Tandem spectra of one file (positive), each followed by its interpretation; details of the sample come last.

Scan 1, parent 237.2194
107.0809 47
109.0998 89 C8H13+
121.1000 61 C9H13+
149.1266 79
163.1450 56
219.2107 267 C16H27+
237.2204 999 C16H29O+ precursor
Identity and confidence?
Ion formula probably C16H29O+. A better scan would help confirm this. Observed at 8.1 min.

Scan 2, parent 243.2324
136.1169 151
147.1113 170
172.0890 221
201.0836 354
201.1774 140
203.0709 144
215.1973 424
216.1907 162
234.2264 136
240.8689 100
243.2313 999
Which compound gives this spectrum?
Composition C15H31O2+; not identified further. A better scan would help confirm this. Observed at 7.9 min.

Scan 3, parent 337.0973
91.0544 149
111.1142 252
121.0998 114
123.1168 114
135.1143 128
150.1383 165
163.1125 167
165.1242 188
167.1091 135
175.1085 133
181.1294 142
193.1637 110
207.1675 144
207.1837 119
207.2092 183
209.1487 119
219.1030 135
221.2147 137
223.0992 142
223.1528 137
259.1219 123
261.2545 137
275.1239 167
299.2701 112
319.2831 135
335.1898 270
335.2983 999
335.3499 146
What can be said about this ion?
Low-mass fragments fit 163.1125 C11H15O+, 123.1168 C9H15+, 91.0544 C7H7+. No confident formula. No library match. Observed at 8.1 min.

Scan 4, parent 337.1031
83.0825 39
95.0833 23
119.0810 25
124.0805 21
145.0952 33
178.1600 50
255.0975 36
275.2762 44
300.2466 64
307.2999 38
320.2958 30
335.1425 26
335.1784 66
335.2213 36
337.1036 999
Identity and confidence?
Ion formula probably C18H18NaO5+. A better scan would help confirm this. Observed at 8.2 min.

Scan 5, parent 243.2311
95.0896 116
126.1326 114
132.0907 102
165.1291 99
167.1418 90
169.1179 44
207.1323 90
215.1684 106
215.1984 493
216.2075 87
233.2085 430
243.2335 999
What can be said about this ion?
Ion formula probably C15H31O2+. A better scan would help confirm this. Observed at 7.9 min.

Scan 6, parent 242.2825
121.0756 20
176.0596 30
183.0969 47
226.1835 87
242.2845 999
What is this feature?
Ion formula probably C16H36N+. Observed at 8.2 min.

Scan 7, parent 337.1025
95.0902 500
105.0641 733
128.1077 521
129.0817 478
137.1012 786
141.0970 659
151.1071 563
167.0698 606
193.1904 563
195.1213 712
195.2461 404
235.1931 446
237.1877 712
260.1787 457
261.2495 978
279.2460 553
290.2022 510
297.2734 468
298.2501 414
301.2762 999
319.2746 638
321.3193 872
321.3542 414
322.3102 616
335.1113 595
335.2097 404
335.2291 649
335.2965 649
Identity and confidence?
Low-mass fragments fit 151.1071 C5H15N2O3+, 128.1077 C7H14NO+. No confident formula. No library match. Observed at 8.0 min.

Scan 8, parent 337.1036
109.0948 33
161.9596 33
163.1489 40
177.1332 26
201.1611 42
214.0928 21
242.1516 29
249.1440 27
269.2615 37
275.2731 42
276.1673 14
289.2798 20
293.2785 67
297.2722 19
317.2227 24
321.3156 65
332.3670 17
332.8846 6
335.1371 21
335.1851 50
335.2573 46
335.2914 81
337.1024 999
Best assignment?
Ion formula probably C18H18NaO5+. A better scan would help confirm this. Observed at 8.2 min.

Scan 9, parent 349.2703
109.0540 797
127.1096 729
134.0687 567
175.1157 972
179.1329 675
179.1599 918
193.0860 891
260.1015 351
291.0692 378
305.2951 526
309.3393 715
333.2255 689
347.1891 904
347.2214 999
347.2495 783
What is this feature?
Ion formula probably C22H37O3+. A better scan would help confirm this. Observed at 7.9 min.

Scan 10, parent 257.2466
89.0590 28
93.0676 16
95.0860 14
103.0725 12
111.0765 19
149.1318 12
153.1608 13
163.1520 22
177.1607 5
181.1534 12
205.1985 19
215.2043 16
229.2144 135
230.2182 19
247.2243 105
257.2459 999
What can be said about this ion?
Composition C16H33O2+; not identified further. A better scan would help confirm this. Observed at 8.2 min.

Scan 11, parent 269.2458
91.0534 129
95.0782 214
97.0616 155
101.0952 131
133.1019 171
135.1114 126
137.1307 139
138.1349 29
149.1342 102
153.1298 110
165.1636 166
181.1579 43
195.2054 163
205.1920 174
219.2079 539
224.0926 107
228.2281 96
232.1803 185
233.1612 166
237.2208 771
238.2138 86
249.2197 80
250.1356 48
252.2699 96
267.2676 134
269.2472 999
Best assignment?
Likely the lipid FA 16:1 methyl ester (C17H32O2, [M+H]+). Observed at 8.2 min.

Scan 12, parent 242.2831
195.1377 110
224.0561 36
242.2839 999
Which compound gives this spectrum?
Ion formula probably C16H36N+. A better scan would help confirm this. Observed at 8.2 min.

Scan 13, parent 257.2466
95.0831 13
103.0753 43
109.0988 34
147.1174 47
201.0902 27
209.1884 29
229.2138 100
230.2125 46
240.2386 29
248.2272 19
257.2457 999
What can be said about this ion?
Ion formula probably C16H33O2+. Observed at 8.2 min.

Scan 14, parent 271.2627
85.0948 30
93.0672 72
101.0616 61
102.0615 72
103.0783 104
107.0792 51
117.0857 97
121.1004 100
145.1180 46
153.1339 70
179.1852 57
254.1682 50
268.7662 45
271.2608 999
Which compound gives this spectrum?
Ion formula probably C17H35O2+. Observed at 7.9 min.

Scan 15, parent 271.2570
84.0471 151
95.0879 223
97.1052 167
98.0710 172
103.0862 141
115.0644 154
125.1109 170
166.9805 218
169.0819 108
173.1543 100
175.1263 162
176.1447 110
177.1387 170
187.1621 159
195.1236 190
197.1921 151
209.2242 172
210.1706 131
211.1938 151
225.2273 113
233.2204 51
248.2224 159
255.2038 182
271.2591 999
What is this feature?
No confident formula. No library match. Observed at 7.9 min.

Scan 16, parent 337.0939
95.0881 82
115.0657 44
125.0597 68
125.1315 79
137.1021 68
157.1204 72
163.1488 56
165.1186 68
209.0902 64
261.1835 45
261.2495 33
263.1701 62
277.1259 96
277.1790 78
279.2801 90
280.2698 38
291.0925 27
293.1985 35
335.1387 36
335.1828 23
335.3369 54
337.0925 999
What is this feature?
Low-mass fragments fit 125.1315 C9H17+. No confident formula. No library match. Observed at 8.0 min.

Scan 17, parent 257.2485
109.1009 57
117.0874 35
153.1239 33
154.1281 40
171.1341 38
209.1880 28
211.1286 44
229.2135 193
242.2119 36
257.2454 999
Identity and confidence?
Composition C16H33O2+; not identified further. Observed at 8.2 min.

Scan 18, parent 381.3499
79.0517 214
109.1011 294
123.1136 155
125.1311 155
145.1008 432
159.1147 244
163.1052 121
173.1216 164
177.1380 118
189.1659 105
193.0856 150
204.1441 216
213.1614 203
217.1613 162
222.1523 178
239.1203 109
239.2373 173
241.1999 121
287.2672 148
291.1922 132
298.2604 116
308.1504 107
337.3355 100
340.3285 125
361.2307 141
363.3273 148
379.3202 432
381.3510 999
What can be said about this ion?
Ion formula probably C28H45+. A better scan would help confirm this. Much of the strong signal is not assigned to this ion. Observed at 8.2 min.

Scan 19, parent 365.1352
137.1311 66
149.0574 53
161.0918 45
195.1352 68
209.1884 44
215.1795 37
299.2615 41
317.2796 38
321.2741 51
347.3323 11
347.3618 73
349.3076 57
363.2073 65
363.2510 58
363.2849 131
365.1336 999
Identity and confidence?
Ion formula probably C20H22NaO5+. A better scan would help confirm this. Observed at 8.2 min.

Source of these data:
Organism: Homo sapiens
Instrument: maXis
Preparation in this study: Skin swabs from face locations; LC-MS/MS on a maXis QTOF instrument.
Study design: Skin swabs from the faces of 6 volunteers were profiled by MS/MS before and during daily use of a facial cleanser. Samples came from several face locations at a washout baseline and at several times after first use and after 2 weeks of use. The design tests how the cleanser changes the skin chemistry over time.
Run details: time: day 1, 4 hours after first use; treatment: Colgate facial cleanser; material: facial skin swab
Project: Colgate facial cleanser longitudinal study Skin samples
